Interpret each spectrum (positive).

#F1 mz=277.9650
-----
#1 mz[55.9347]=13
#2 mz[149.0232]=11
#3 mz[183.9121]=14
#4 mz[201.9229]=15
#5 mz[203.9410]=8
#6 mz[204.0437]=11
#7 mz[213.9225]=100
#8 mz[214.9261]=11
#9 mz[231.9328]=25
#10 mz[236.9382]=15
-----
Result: Likely inorganic or metal-containing ion. Estimated probability 0.80. RT = 180 s

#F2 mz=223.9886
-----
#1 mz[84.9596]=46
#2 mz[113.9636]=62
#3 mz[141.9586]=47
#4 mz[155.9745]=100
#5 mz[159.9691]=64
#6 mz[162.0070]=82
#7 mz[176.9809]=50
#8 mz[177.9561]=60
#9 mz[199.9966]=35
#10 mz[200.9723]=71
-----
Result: Likely inorganic or metal-containing ion. Estimated probability 0.80. RT = 180 s

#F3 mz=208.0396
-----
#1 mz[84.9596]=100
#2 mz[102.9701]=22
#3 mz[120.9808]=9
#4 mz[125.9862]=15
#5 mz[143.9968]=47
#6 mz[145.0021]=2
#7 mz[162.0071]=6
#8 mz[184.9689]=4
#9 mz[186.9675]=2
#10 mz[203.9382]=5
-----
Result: Reads as calcium adduct ion (CaC7H10N3O2+). Estimated probability 0.80. RT = 182 s

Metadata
Mass spectrometer: Q Exactive
Study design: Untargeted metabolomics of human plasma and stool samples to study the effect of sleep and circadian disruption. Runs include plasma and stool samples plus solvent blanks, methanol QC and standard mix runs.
Run type: blank
Method: C18 RP-UHPLC, positive mode, Q Exactive
Dataset: ONR HumanStudy
Repository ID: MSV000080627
